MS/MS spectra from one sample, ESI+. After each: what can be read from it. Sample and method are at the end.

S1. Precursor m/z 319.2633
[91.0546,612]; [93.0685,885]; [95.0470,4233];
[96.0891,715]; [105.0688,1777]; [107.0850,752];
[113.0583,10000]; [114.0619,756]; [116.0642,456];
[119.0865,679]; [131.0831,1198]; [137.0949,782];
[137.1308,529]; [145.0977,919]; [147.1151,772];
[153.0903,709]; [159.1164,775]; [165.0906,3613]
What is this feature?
Fragments with one fitting formula: 159.1164 C12H15+, 107.0850 C8H11+, 105.0688 C8H9+, 91.0546 C7H7+. No confident formula. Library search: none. RT = 7.3 min

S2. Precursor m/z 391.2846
[109.0611,413]; [136.0520,341]; [137.0593,10000] = C8H9O2+;
[137.0971,389]; [138.0620,533]; [149.0949,464] = C10H13O+;
[151.0747,297]; [161.0946,349]; [163.0734,1510];
[164.0810,352]; [165.0924,2323]; [166.0938,289];
[175.0774,422]; [177.0910,6099] = C11H13O2+; [178.0935,713];
[191.1059,1498] = C12H15O2+; [205.1239,536]; [373.2790,251]
Identity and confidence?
C24H39O4+; most likely C24H38O4 as [M+H]+. No structure assigned. RT = 7.4 min

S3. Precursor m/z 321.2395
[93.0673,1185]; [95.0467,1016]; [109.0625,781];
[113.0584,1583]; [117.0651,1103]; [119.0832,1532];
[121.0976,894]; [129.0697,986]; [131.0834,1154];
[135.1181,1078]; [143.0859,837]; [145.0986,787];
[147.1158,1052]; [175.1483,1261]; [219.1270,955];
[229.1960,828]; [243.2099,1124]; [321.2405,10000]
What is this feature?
Tentative composition C18H34NaO3+. RT = 7.5 min

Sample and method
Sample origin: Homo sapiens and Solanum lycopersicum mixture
MS platform: maXis
Study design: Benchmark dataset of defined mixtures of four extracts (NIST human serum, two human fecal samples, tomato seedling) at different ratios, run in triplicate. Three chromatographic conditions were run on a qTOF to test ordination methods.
Serum percent: 40
Extract: 70/30 methanol/water, SPE Oasis HLB
Material: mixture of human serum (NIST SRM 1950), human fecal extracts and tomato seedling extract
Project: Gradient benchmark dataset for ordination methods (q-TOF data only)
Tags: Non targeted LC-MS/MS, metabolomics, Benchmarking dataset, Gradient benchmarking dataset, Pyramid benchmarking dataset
